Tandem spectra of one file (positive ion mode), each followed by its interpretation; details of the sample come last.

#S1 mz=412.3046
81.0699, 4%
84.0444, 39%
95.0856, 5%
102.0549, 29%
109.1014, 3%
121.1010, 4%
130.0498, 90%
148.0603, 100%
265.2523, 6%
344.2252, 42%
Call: Tentatively the lipid FA 18:1 amide of glutamic acid (C23H41NO5, [M+H]+). Estimated probability 0.52. RT = 347 s.
Peak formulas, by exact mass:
- 84.0444 C4H6NO+
- 95.0856 C7H11+
- 102.0549 C4H8NO2+
- 130.0498 C5H8NO3+
- 148.0603 C5H10NO4+
- 265.2523 C18H33O+

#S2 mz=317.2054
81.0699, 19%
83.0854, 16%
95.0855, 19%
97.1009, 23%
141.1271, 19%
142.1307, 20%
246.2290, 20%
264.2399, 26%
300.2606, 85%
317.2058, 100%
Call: Low-mass fragments fit 97.1009 C7H13+, 95.0855 C7H11+, 83.0854 C6H11+, 81.0699 C6H9+. RT = 347 s

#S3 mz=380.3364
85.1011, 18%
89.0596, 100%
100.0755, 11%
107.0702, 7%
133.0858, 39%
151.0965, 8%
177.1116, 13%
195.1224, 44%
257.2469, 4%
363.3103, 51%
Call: [M+NH4]+ of C20H42O5; probably 3,6,9,12-Tetraoxatetracosan-1-ol, CCCCCCCCCCCCOCCOCCOCCOCCO or a near isomer. Class: Organooxygen compounds. Estimated probability 0.83. RT = 349 s.
Structure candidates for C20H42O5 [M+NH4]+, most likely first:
- 3,6,9,12-Tetraoxatetracosan-1-ol, CCCCCCCCCCCCOCCOCCOCCOCCO: 83%
- 2-[2-[2-[2-(3-methylundecoxy)ethoxy]ethoxy]ethoxy]ethanol, CCCCCCCCC(C)CCOCCOCCOCCOCCO: 6%
- something else: 11%
Peak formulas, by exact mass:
- 85.1011 C6H13+
- 107.0702 C4H11O3+
- 151.0965 C6H15O4+
- 195.1224 C8H19O5+
- 363.3103 C20H43O5+ loss of NH3

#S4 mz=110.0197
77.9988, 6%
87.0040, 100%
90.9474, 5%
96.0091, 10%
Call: Likely magnesium adduct ion: MgC2H4N3O+. Estimated probability 0.92. RT = 349 s

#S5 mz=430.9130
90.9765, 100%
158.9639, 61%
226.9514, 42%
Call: Likely salt cluster ion: C6H6O12Na7+. Estimated probability 0.84. RT = 351 s

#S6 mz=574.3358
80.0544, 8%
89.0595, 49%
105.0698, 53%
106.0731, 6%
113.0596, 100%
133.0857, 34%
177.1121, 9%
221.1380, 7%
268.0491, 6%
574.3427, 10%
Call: Best ion formula, uncertain: C32H48NO8+. Estimated probability 0.57. RT = 352 s.
Peak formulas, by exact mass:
- 105.0698 C8H9+
- 113.0596 C6H9O2+
- 574.3427 precursor

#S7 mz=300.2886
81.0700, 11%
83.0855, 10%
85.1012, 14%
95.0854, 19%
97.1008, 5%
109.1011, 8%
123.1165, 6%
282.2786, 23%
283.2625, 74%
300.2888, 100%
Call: [M+H]+ of C18H37NO2; probably Palmitoylethanolamide, CCCCCCCCCCCCCCCC(=O)NCCO or a near isomer. Class: Organonitrogen compounds. Estimated probability 0.76. RT = 354 s.
Structure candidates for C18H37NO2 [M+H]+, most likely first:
- Palmitoylethanolamide, CCCCCCCCCCCCCCCC(=O)NCCO: 76%
- 2-aminoethyl hexadecanoate, CCCCCCCCCCCCCCCC(=O)OCCN: 4%
- something else: 20%
Peak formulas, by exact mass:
- 81.0700 C6H9+
- 83.0855 C6H11+
- 85.1012 C6H13+
- 95.0854 C7H11+
- 97.1008 C7H13+
- 109.1011 C8H13+
- 123.1165 C9H15+
- 282.2786 C18H36NO+ loss of H2O
- 283.2625 C18H35O2+ loss of NH3
- 300.2888 precursor

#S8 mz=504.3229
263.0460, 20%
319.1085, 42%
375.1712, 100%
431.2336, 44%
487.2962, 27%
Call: Tentatively CC(C)(C)c1cc2c(c(C(C)(C)C)c1)OP(=O)(O)Oc1c(cc(C(C)(C)C)cc1C(C)(C)C)C2 (C29H43O4P, [M+NH4]+). Estimated probability 0.63. RT = 358 s.
Structure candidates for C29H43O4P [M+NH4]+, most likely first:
- CC(C)(C)c1cc2c(c(C(C)(C)C)c1)OP(=O)(O)Oc1c(cc(C(C)(C)C)cc1C(C)(C)C)C2: 63%
- something else: 37%
Peak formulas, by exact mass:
- 263.0460 C13H12O4P+
- 319.1085 C17H20O4P+
- 375.1712 C21H28O4P+
- 431.2336 C25H36O4P+ loss of C4H11N
- 487.2962 C29H44O4P+ loss of NH3

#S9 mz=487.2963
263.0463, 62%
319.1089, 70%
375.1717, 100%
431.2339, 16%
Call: Tentatively CC(C)(C)c1cc2c(c(C(C)(C)C)c1)OP(=O)(O)Oc1c(cc(C(C)(C)C)cc1C(C)(C)C)C2 (C29H43O4P, [M+H]+). Class: Organic phosphoric acids and derivatives. Estimated probability 0.54. RT = 358 s.
Structure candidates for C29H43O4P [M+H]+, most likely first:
- CC(C)(C)c1cc2c(c(C(C)(C)C)c1)OP(=O)(O)Oc1c(cc(C(C)(C)C)cc1C(C)(C)C)C2: 54%
- CC(C)(C)c1ccc2c(C(C)(C)C)c1Cc1c(C(C)(C)C)ccc(c1C(C)(C)C)OP(=O)(O)O2: 4%
- COP1(=O)Oc2c(cc(C(C)(C)C)cc2C(C)(C)C)-c2cc(C(C)(C)C)cc(C(C)(C)C)c2O1: 4%
- CC(C)(C)c1cc2c(c(C(C)(C)C)c1)Cc1c(cc(C(C)(C)C)cc1C(C)(C)C)OP(=O)(O)O2: 4%
- something else: 34%
Peak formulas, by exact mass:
- 263.0463 C13H12O4P+
- 319.1089 C17H20O4P+
- 375.1717 C21H28O4P+
- 431.2339 C25H36O4P+ loss of C4H8

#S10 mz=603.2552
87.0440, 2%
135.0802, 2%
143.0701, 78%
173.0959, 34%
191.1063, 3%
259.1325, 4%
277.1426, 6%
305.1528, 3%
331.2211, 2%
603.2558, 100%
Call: [M+Na]+ of C33H40O9, probably C=C(C)C(=O)OCC(O)COc1ccc(C(C)(C)c2ccc(OCC(COC(=O)C(=C)C)OC(=O)C(=C)C)cc2)cc1. Estimated probability 0.72. RT = 360 s.
Structure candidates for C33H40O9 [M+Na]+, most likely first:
- C=C(C)C(=O)OCC(O)COc1ccc(C(C)(C)c2ccc(OCC(COC(=O)C(=C)C)OC(=O)C(=C)C)cc2)cc1: 72%
- something else: 28%
Peak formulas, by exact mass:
- 143.0701 C7H11O3+ from *CC(O)COC(=O)C(=C)C
- 173.0959 C12H13O+
- 259.1325 C16H19O3+
- 277.1426 C16H21O4+ from *C(C)(C)c1ccc(OCC(O)COC(=O)C(=C)C)cc1
- 603.2558 precursor

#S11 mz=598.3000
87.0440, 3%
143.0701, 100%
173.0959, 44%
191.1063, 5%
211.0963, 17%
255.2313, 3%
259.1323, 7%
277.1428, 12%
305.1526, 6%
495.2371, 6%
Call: Tentatively C=C(C)C(=O)OCC(O)COc1ccc(C(C)(C)c2ccc(OCC(COC(=O)C(=C)C)OC(=O)C(=C)C)cc2)cc1 (C33H40O9, [M+NH4]+). Estimated probability 0.70. RT = 360 s.
Structure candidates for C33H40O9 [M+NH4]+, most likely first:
- C=C(C)C(=O)OCC(O)COc1ccc(C(C)(C)c2ccc(OCC(COC(=O)C(=C)C)OC(=O)C(=C)C)cc2)cc1: 70%
- C=C(C)OC(=O)CC(O)COc1ccc(C(C)(C)c2ccc(OCC(COC(=O)C(=C)C)OC(=O)C(=C)C)cc2)cc1: 5%
- something else: 25%
Peak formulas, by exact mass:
- 143.0701 C7H11O3+
- 173.0959 C12H13O+
- 191.1063 C12H15O2+
- 211.0963 C11H15O4+
- 259.1323 C16H19O3+
- 277.1428 C16H21O4+
- 305.1526 C21H21O2+
- 495.2371 C29H35O7+

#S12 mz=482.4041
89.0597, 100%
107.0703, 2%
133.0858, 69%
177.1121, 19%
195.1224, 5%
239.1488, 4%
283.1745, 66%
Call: Likely formula C25H52O7 ([M+NH4]+, ion C25H56NO7+). Class: Organooxygen compounds. Estimated probability 0.89. RT = 360 s.
Structure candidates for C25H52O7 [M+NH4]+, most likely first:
- CCCCCCCCCCCCCOCCOCCOCCOCCOCCOCCO: 27%
- CCCCCCCCCCCC(C)OCCOCCOCCOCCOCCOCCO (in silico): 8%
- something else: 65%
Peak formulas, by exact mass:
- 195.1224 C8H19O5+
- 239.1488 C10H23O6+
- 283.1745 C12H27O7+

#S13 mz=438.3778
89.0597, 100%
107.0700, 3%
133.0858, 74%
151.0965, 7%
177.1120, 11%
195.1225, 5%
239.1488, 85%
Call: Likely formula C23H48O6 ([M+NH4]+, ion C23H52NO6+). Class: Organooxygen compounds. Estimated probability 0.89. RT = 361 s.
Structure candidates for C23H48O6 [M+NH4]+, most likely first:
- 2-[2-[2-[2-(2-tridecoxyethoxy)ethoxy]ethoxy]ethoxy]ethanol, CCCCCCCCCCCCCOCCOCCOCCOCCOCCO: 20%
- CCCCCCCCCCCC(C)OCCOCCOCCOCCOCCO (in silico): 11%
- something else: 69%
Peak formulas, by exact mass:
- 151.0965 C6H15O4+
- 195.1225 C8H19O5+
- 239.1488 C10H23O6+

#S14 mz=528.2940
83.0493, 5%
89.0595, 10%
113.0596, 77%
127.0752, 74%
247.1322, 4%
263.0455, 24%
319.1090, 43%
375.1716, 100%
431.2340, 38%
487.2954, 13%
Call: Composition C30H42NO7+; not identified further. A better scan would help confirm this. RT = 363 s

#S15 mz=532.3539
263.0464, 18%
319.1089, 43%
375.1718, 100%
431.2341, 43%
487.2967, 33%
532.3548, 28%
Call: Formula candidates: C31H51NO4P+, score 0.38. Losses from the precursor: C2H7N to 487.2967. RT = 364 s

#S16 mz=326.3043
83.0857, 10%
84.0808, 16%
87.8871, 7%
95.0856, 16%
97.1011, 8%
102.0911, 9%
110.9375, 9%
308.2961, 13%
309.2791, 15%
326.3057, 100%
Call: Tentatively the lipid NAE 18:1 (C20H39NO2, [M+H]+). Estimated probability 0.57. RT = 365 s.
Peak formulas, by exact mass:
- 83.0857 C6H11+
- 84.0808 C5H10N+
- 95.0856 C7H11+
- 97.1011 C7H13+
- 102.0911 C5H12NO+
- 308.2961 C20H38NO+ loss of H2O
- 309.2791 C20H37O2+ loss of NH3
- 326.3057 precursor

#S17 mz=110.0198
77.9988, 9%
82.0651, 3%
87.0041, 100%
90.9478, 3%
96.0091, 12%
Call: Likely magnesium adduct ion: MgC2H4N3O+. Estimated probability 0.92. RT = 374 s

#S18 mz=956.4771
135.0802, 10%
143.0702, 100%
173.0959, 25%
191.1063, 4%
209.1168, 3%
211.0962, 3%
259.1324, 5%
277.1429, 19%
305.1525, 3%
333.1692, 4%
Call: Likely formula C54H66O14 ([M+NH4]+, ion C54H70NO14+). Class: Benzene and substituted derivatives. Estimated probability 0.79. RT = 374 s.
Peak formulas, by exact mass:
- 135.0802 C9H11O+
- 143.0702 C7H11O3+
- 173.0959 C12H13O+
- 191.1063 C12H15O2+
- 259.1324 C16H19O3+
- 277.1429 C16H21O4+

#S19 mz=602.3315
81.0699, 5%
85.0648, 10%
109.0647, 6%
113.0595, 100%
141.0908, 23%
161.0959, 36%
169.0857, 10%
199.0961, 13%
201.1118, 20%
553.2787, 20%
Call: [M+NH4]+ of C33H44O9; a weak lead is C=C(C)C(=O)OCCOCCOCCOc1ccc(C(C)(C)c2ccc(OCCOCCOC(=O)C(=C)C)cc2)cc1 or something close to it. Class: Benzene and substituted derivatives. Estimated probability 0.51. RT = 374 s.
Peak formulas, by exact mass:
- 81.0699 C6H9+
- 85.0648 C5H9O+
- 109.0647 C7H9O+
- 113.0595 C6H9O2+
- 141.0908 C8H13O2+
- 161.0959 C11H13O+
- 169.0857 C9H13O3+
- 199.0961 C10H15O4+
- 201.1118 C10H17O4+
- 553.2787 C32H41O8+ loss of CH7NO

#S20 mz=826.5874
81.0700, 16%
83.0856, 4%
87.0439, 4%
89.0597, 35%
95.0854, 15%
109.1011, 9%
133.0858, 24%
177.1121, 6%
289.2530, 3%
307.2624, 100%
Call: Likely formula C42H80O14 ([M+NH4]+, ion C42H84NO14+). Estimated probability 0.79. RT = 376 s.
Structure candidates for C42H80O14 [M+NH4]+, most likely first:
- CCCCCC=CCC=CCCCCCCCC(=O)OCCOCCOCCOCCOCCOCCOCCOCCOCCOCCOCCOCCO (in silico): 18%
- something else: 82%
Peak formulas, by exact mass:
- 81.0700 C6H9+
- 83.0856 C6H11+
- 89.0597 C4H9O2+
- 95.0854 C7H11+
- 109.1011 C8H13+
- 133.0858 C6H13O3+
- 177.1121 C8H17O4+
- 307.2624 C20H35O2+

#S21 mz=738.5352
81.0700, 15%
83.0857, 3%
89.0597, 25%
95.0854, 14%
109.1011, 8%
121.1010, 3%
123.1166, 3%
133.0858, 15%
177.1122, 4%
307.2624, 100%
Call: [M+NH4]+ of C38H72O12; a weak lead is CCCCCC=CCC=CCCCCCCCC(=O)OCCOCCOCCOCCOCCOCCOCCOCCOCCOCCO or something close to it. Estimated probability 0.66. RT = 378 s.
Structure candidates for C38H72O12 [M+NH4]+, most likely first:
- CCCCCC=CCC=CCCCCCCCC(=O)OCCOCCOCCOCCOCCOCCOCCOCCOCCOCCO: 66%
- something else: 34%
Peak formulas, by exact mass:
- 81.0700 C6H9+
- 89.0597 C4H9O2+
- 95.0854 C7H11+
- 109.1011 C8H13+
- 133.0858 C6H13O3+
- 177.1122 C8H17O4+
- 307.2624 C20H35O2+

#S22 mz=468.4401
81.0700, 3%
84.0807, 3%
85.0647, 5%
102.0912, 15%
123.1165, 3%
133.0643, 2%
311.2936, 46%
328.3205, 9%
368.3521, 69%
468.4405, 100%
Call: [M+H]+ of C29H57NO3; probably CCCCCCCCCCCCCCCCCC(=O)OCCN1C(C)(C)CC(O)CC1(C)C or a near isomer. Class: Fatty Acyls. Estimated probability 0.71. RT = 382 s.
Structure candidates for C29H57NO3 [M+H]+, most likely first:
- CCCCCCCCCCCCCCCCCC(=O)OCCN1C(C)(C)CC(O)CC1(C)C: 71%
- something else: 29%
Peak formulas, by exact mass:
- 81.0700 C6H9+
- 84.0807 C5H10N+
- 85.0647 C5H9O+
- 102.0912 C5H12NO+
- 311.2936 C20H39O2+
- 328.3205 C20H42NO2+
- 368.3521 C23H46NO2+
- 468.4405 precursor

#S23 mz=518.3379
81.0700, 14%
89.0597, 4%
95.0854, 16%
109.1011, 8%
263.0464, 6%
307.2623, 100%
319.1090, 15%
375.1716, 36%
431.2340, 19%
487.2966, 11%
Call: Formula candidates: C30H49NO4P+, score 0.28. Losses from the precursor: CH5N to 487.2966. Low-mass fragments fit 109.1011 C8H13+, 95.0854 C7H11+, 81.0700 C6H9+. RT = 383 s

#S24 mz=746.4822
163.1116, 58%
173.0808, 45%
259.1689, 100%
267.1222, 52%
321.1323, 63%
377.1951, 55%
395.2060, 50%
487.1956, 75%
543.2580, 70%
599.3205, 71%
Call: Likely formula C42H64O10 ([M+NH4]+, ion C42H68NO10+). Class: Benzene and substituted derivatives. Estimated probability 0.88. RT = 383 s.
Structure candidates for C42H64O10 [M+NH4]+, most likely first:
- CC(C)(C)c1cc(CCC(=O)OCC(CO)(COC(=O)CCO)COC(=O)CCc2cc(C(C)(C)C)c(O)c(C(C)(C)C)c2)cc(C(C)(C)C)c1O (in silico): 6%
- CC(C)(C)c1cc(CCC(=O)OCC(CO)(COCCC(=O)O)COC(=O)CCc2cc(C(C)(C)C)c(O)c(C(C)(C)C)c2)cc(C(C)(C)C)c1O (in silico): 6%
- something else: 88%
Peak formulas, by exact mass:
- 163.1116 C11H15O+
- 173.0808 C8H13O4+
- 259.1689 C17H23O2+
- 267.1222 C14H19O5+
- 321.1323 C17H21O6+
- 377.1951 C21H29O6+
- 395.2060 C21H31O7+

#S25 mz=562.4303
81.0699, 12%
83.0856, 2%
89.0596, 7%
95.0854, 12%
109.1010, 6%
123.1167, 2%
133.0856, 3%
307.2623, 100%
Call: [M+NH4]+ of C30H56O8; a weak lead is CCCCCC=CCC=CCCCCCCCC(=O)OCCOCCOCCOCCOCCOCCO or something close to it. Class: Fatty Acyls. Estimated probability 0.65. RT = 384 s.
Structure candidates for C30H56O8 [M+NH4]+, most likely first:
- CCCCCC=CCC=CCCCCCCCC(=O)OCCOCCOCCOCCOCCOCCO: 65%
- something else: 35%
Peak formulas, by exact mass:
- 81.0699 C6H9+
- 95.0854 C7H11+
- 109.1010 C8H13+
- 307.2623 C20H35O2+

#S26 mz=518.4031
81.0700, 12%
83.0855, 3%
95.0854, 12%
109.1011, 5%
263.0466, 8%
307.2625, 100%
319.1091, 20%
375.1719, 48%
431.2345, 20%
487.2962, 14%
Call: Best ion formula, uncertain: C26H57NNaO7+. This ion alone may not settle the call. Much of the strong signal is not assigned to this ion. RT = 385 s

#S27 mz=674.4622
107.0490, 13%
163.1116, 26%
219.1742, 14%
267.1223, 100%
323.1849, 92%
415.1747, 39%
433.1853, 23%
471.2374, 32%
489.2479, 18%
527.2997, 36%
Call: [M+NH4]+ of C39H60O8, probably CC(C)(C)c1cc(CCC(=O)OCC(CO)(CO)COC(=O)CCc2cc(C(C)(C)C)c(O)c(C(C)(C)C)c2)cc(C(C)(C)C)c1O. Class: Benzene and substituted derivatives. Estimated probability 0.77. RT = 386 s.
Structure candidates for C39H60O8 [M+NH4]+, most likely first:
- CC(C)(C)c1cc(CCC(=O)OCC(CO)(CO)COC(=O)CCc2cc(C(C)(C)C)c(O)c(C(C)(C)C)c2)cc(C(C)(C)C)c1O: 77%
- something else: 23%
Peak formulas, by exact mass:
- 107.0490 C7H7O+ hydroxybenzyl
- 163.1116 C11H15O+
- 219.1742 C15H23O+ from *Cc1cc(C(C)(C)C)c(O)c(C(C)(C)C)c1
- 267.1223 C14H19O5+
- 323.1849 C18H27O5+
- 433.1853 C23H29O8+
- 489.2479 C27H37O8+

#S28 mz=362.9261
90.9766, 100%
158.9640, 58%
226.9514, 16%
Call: Likely salt cluster ion: C5H5O10Na6+. Estimated probability 0.94. RT = 388 s

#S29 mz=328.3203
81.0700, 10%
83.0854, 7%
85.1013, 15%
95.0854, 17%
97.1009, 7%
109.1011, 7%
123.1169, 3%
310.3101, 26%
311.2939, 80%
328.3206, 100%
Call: [M+H]+ of C20H41NO2; probably NAE 18:0, CCCCCCCCCCCCCCCCCC(=O)NCCO or a near isomer. Class: Organonitrogen compounds. Estimated probability 0.82. RT = 390 s.
Structure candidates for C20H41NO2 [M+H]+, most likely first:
- NAE 18:0, CCCCCCCCCCCCCCCCCC(=O)NCCO: 82%
- something else: 18%
Peak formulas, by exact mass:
- 81.0700 C6H9+
- 83.0854 C6H11+
- 85.1013 C6H13+
- 95.0854 C7H11+
- 97.1009 C7H13+
- 109.1011 C8H13+
- 310.3101 C20H40NO+ loss of H2O
- 311.2939 C20H39O2+ loss of NH3
- 328.3206 precursor

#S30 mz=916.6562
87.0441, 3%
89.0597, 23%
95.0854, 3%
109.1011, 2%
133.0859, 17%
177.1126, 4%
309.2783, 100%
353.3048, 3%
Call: [M+NH4]+ of C46H90O16; probably CCCCCCCCC=CCCCCCCCC(=O)OCCOCCOCCOCCOCCOCCOCCOCCOCCOCCOCCOCCOCCOCCO or a near isomer. Estimated probability 0.75. RT = 396 s.
Structure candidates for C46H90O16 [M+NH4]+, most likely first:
- CCCCCCCCC=CCCCCCCCC(=O)OCCOCCOCCOCCOCCOCCOCCOCCOCCOCCOCCOCCOCCOCCO: 75%
- something else: 25%
Peak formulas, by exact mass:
- 89.0597 C4H9O2+
- 133.0859 C6H13O3+
- 177.1126 C8H17O4+
- 309.2783 C20H37O2+

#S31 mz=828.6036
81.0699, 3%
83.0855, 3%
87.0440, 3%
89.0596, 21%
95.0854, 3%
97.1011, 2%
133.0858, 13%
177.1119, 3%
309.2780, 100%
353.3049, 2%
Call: [M+NH4]+ of C42H82O14; a weak lead is CCCCCCCCC=CCCCCCCCC(=O)OCCOCCOCCOCCOCCOCCOCCOCCOCCOCCOCCOCCO or something close to it. Estimated probability 0.68. RT = 397 s.
Structure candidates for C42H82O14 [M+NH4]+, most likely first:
- CCCCCCCCC=CCCCCCCCC(=O)OCCOCCOCCOCCOCCOCCOCCOCCOCCOCCOCCOCCO: 68%
- something else: 32%
Peak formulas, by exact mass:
- 89.0596 C4H9O2+
- 133.0858 C6H13O3+
- 309.2780 C20H37O2+

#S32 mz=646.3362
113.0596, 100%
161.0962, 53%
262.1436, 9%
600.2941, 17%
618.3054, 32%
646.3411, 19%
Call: Formula candidates: C38H48NO8+, score 0.44. Losses from the precursor: C2H4 to 618.3054, C2H6O to 600.2941. Low-mass fragments fit 113.0596 C6H9O2+. RT = 398 s

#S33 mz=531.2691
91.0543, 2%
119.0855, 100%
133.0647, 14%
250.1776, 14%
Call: Formula candidates: C28H39N2O8+, score 0.49. Low-mass fragments fit 119.0855 C9H11+. RT = 401 s

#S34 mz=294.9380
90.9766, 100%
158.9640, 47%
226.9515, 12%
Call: Reads as inorganic or metal-containing ion. Estimated probability 0.80. RT = 404 s

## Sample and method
Species: Homo sapiens
MS platform: Q Exactive
Material: tooth powder
Method: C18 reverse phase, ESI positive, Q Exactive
Clinical group: no disease reported
Extract: methanol-water (1:1)
Dataset: phase2 1000 teeth
Repository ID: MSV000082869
